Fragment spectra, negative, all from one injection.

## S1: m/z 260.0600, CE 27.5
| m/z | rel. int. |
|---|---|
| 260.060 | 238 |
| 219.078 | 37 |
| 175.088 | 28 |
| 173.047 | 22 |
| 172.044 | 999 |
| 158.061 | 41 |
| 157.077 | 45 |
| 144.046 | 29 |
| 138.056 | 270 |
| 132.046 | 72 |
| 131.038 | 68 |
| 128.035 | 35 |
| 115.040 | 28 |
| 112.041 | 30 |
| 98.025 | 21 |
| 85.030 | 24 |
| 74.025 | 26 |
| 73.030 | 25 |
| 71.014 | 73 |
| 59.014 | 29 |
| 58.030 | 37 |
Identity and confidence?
Candidate ion formulas, none certain: C10H14NO5S-, score 0.54. The first would be C10H15NO5S as [M-H]-. If C10H14NO5S-: peaks explained: 172.044 C7H10NO2S-, 158.061 C10H8NO-, 138.056 C7H8NO2-, 132.046 C8H6NO-, 71.014 C3H3O2-.

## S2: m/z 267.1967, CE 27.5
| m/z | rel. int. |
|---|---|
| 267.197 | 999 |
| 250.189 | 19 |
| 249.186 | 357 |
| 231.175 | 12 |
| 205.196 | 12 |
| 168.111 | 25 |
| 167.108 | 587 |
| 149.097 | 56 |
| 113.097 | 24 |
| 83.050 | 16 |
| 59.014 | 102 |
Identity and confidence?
A weak lead: FA 16:2;O, C16H28O3, [M-H]-.
Fragment ions: 59.014 C2H3O2- | 113.097 C7H13O- loss of C9H14O2 | 149.097 C10H13O- loss of C6H14O2 | 167.108 C10H15O2- loss of C6H12O | 249.186 C16H25O2- loss of H2O | 267.197 precursor

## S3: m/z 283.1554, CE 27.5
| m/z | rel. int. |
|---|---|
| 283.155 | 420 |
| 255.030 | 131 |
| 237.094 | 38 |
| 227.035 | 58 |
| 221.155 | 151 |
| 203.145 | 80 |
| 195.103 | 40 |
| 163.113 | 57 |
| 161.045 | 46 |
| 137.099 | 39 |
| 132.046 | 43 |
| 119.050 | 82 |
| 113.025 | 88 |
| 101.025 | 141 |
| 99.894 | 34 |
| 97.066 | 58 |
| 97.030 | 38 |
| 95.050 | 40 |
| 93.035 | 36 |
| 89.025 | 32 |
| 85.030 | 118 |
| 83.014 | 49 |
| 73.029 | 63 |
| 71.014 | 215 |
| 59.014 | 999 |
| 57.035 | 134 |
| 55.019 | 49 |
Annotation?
Likely formula C15H24O5 ([M-H]-, ion C15H23O5-).
Fragment ions: 55.019 C3H3O- | 57.035 C3H5O- | 59.014 C2H3O2- | 71.014 C3H3O2- | 73.029 C3H5O2- | 83.014 C4H3O2- | 85.030 C4H5O2- loss of C11H18O3 | 95.050 C6H7O- loss of C9H16O4 | 97.066 C6H9O- loss of C9H14O4 | 101.025 C4H5O3- loss of C11H18O2 | 113.025 C5H5O3- loss of C10H18O2 | 119.050 C8H7O- loss of C7H16O4 | 161.045 C6H9O5- loss of C9H14 | 163.113 C11H15O- loss of C4H8O4 | 195.103 C11H15O3- loss of C4H8O2 | 203.145 C14H19O- loss of CH4O4 | 221.155 C14H21O2- loss of CH2O3 | 283.155 precursor
Possible structures for C15H24O5 [M-H]- (probability): Dihydroartemisinin, CC1CCC2C(C)C(O)OC3OC4(C)CCC1C32OO4 (44%) | CC1CCC2C(C)CCC3C(C)C(=O)OC(O1)C23OO (11%) | none of these (45%)

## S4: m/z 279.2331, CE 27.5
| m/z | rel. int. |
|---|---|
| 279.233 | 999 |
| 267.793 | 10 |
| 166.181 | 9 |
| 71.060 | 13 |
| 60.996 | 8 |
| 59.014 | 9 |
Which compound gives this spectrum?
Best ion formula, uncertain: C18H31O2-.

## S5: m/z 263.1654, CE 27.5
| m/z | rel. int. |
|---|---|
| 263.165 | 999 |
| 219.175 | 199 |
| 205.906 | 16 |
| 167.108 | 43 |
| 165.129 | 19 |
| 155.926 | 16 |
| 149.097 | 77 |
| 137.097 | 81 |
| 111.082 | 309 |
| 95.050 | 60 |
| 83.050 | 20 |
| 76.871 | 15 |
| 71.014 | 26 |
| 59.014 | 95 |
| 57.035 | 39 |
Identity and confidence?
A weak lead: FA 16:4;O, C16H24O3, [M-H]-.
Fragment ions: 57.035 C3H5O- | 59.014 C2H3O2- | 71.014 C3H3O2- loss of C13H20O | 83.050 C5H7O- loss of C11H16O2 | 95.050 C6H7O- loss of C10H16O2 | 111.082 C7H11O- loss of C9H12O2 | 137.097 C9H13O- loss of C7H10O2 | 149.097 C10H13O- loss of C6H10O2 | 165.129 C11H17O- loss of C5H6O2 | 167.108 C10H15O2- loss of C6H8O | 219.175 C15H23O- loss of CO2 | 263.165 precursor

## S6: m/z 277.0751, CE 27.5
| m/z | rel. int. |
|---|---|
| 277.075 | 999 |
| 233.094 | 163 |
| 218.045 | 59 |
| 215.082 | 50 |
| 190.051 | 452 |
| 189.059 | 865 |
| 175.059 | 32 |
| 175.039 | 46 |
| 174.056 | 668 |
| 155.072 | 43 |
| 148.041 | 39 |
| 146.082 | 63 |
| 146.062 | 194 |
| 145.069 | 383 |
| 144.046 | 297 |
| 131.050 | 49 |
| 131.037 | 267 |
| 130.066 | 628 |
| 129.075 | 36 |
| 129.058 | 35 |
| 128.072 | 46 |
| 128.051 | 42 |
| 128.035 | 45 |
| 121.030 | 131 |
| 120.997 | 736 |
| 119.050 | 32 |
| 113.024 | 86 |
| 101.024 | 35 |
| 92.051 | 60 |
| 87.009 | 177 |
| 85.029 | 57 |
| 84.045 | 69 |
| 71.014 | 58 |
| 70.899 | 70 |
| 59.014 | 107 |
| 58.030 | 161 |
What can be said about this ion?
Fragments with one fitting formula: 130.066 C9H8N-, 113.024 C5H5O3-, 92.051 C6H6N-, 87.009 C3H3O3-, 85.029 C4H5O2-, 84.045 C4H6NO-, 71.014 C3H3O2-, 59.014 C2H3O2-, 58.030 C2H4NO-.

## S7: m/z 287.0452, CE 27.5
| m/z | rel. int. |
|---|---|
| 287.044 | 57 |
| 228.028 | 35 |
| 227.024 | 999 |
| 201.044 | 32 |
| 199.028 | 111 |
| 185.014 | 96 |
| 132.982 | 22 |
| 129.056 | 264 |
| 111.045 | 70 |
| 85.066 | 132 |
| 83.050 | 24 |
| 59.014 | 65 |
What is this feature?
Neutral losses: C2H4O2 to 227.024. Fragments with one fitting formula: 129.056 C6H9O3-, 111.045 C6H7O2-, 85.066 C5H9O-, 59.014 C2H3O2-.

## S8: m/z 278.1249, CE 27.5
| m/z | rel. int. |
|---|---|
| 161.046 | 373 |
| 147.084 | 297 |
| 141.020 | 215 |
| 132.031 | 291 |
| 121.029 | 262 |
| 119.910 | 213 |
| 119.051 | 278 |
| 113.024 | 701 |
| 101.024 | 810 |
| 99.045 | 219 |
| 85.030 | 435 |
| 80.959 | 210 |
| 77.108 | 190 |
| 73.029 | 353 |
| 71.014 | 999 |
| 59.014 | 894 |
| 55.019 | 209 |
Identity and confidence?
Likely formula C11H21NO7 ([M-H]-, ion C11H20NO7-).
Fragment ions: 55.019 C3H3O- | 59.014 C2H3O2- | 71.014 C3H3O2- | 73.029 C3H5O2- | 85.030 C4H5O2- loss of C7H15NO5 | 99.045 C5H7O2- loss of C6H13NO5 | 101.024 C4H5O3- loss of C7H15NO4 | 113.024 C5H5O3- loss of C6H15NO4 | 119.051 C8H7O- loss of C3H13NO6 | 121.029 C7H5O2- loss of C4H15NO5 | 132.031 C4H6NO4- loss of C7H14O3 | 141.020 C6H5O4- loss of C5H15NO3 | 161.046 C6H9O5- loss of C5H11NO2
Possible structures for C11H21NO7 [M-H]- (probability): CC(=O)NCCCOC1OC(CO)C(O)C(O)C1O (5%) | CC1(C)CONC1OC1OC(CO)C(O)C(O)C1O (4%) | NC(=O)CCCCOC1OC(CO)C(O)C(O)C1O (in silico) (3%) | none of these (88%)

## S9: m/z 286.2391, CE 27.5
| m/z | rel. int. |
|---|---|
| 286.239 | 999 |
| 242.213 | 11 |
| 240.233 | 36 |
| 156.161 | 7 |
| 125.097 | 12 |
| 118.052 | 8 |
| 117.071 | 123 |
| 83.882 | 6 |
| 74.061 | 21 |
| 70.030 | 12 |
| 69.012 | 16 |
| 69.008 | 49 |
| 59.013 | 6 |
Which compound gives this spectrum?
Best ion formula, uncertain: C16H32NO3-.
Fragment ions: 59.013 C2H3O2- | 70.030 C3H4NO- | 74.061 C3H8NO- | 117.071 C9H9- loss of C7H23NO3 | 118.052 C4H8NO3- loss of C12H24 | 125.097 C8H13O- loss of C8H19NO2 | 240.233 C15H30NO- loss of CH2O2 | 242.213 C14H28NO2- loss of C2H4O | 286.239 precursor

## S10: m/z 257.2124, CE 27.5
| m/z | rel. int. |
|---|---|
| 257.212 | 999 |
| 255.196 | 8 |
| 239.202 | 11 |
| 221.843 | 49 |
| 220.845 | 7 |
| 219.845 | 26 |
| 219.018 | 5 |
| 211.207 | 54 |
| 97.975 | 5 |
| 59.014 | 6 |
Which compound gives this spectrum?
Neutral losses: H2O to 239.202, CH2O2 to 211.207. Fragments with one fitting formula: 59.014 C2H3O2-.

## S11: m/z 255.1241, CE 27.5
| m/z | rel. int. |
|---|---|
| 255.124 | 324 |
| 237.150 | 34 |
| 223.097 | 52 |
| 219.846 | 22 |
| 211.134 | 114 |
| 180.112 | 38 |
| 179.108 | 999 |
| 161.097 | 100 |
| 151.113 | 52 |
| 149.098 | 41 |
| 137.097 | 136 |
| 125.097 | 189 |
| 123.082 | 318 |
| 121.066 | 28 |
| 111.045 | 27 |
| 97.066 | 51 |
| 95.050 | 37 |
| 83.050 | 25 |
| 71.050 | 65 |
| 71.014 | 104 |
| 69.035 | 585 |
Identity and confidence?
A weak lead: FA 12:3;O3 methyl ester, C13H20O5, [M-H]-.
Fragment ions: 69.035 C4H5O- loss of C9H14O4 | 71.014 C3H3O2- loss of C10H16O3 | 71.050 C4H7O- loss of C9H12O4 | 97.066 C6H9O- loss of C7H10O4 | 123.082 C8H11O- loss of C5H8O4 | 125.097 C8H13O- loss of C5H6O4 | 137.097 C9H13O- loss of C4H6O4 | 149.098 C10H13O- loss of C3H6O4 | 151.113 C10H15O- loss of C3H4O4 | 161.097 C11H13O- loss of C2H6O4 | 179.108 C11H15O2- loss of C2H4O3 | 211.134 C12H19O3- loss of CO2 | 223.097 C12H15O4- loss of CH4O | 255.124 precursor

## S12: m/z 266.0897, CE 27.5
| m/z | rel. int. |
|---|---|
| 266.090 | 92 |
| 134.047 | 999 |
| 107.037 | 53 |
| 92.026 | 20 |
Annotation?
Likely Adenosine, Nc1ncnc2c1ncn2C1OC(CO)C(O)C1O (C10H13N5O4, [M-H]-).
Fragment ions: 107.037 C4H3N4- loss of C6H9NO4 | 134.047 C5H4N5- deprotonated adenine | 266.090 precursor
Possible structures for C10H13N5O4 [M-H]- (probability): Adenosine, Nc1ncnc2c1ncn2C1OC(CO)C(O)C1O (78%) | none of these (22%)

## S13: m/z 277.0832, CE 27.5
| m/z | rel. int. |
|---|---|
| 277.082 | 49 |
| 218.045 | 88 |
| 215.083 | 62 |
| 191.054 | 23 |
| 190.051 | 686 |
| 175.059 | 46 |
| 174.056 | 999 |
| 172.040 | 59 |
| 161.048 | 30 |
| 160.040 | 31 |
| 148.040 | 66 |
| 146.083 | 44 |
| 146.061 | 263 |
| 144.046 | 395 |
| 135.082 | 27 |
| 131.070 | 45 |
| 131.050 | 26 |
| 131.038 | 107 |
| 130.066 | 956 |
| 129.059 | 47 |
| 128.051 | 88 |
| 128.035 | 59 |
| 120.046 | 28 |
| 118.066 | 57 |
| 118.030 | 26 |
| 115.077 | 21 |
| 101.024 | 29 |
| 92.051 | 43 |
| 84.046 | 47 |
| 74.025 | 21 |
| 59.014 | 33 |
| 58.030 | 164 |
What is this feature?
Likely formula C13H14N2O5 ([M-H]-, ion C13H13N2O5-).
Fragment ions: 58.030 C2H4NO- | 84.046 C4H6NO- loss of C9H7NO4 | 92.051 C6H6N- loss of C7H7NO5 | 118.066 C8H8N- loss of C5H5NO5 | 128.035 C5H6NO3- loss of C8H7NO2 | 128.051 C9H6N- loss of C4H7NO5 | 130.066 C9H8N- loss of C4H5NO5 | 131.038 C8H5NO-• | 144.046 C9H6NO- loss of C4H7NO4 | 146.061 C9H8NO- loss of C4H5NO4 | 148.040 C8H6NO2- loss of C5H7NO3 | 172.040 C10H6NO2- loss of C3H7NO3 | 174.056 C10H8NO2- loss of C3H5NO3 | 190.051 C10H8NO3- loss of C3H5NO2 | 215.083 C12H11N2O2- loss of CH2O3 | 277.082 precursor
Possible structures for C13H14N2O5 [M-H]- (probability): 2-acetamido-4-(2-formamidophenyl)-4-oxobutanoic acid, CC(=O)NC(CC(=O)c1ccccc1NC=O)C(=O)O (in silico) (5%) | CC(=O)NC(CC1(O)C(=O)Nc2ccccc21)C(=O)O (in silico) (4%) | CC(=O)N1C(C(=O)O)CC2(O)c3ccccc3NC12O (3%) | none of these (88%)

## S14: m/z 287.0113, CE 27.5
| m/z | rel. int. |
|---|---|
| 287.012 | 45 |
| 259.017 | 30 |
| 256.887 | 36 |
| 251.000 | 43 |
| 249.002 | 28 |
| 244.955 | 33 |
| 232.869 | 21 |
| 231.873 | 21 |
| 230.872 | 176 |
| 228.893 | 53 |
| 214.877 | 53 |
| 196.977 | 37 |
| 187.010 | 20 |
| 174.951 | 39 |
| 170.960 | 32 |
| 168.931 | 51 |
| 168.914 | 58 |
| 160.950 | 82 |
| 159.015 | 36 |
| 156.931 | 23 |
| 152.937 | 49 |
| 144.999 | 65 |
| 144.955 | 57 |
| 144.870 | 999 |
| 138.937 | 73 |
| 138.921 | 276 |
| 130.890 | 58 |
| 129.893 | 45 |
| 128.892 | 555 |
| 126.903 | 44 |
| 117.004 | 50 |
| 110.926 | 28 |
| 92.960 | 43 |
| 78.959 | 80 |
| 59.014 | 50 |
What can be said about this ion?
Reads as inorganic or metal-containing ion.

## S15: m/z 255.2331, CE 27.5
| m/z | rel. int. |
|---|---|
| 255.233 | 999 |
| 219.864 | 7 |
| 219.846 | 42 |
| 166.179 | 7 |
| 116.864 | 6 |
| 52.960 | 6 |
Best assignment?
Ion formula C16H31O2-; adduct and structure open.

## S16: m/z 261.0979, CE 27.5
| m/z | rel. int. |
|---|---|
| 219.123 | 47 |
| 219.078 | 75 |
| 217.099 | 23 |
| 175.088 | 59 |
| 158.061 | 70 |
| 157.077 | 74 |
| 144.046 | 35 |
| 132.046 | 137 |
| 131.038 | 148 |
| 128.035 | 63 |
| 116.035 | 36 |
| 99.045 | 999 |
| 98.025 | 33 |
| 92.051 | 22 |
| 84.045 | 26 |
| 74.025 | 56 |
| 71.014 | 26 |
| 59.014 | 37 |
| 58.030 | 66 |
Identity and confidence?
Likely formula C11H18O7 ([M-H]-, ion C11H17O7-).
Fragment ions: 99.045 C5H7O2- loss of C6H10O5

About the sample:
Source given for the study: Lygodium japonicum
Mass spectrometer: Q Exactive
Data set: Reference metabolome of Lygodium japonicum, several tissues, redundant spectra removed
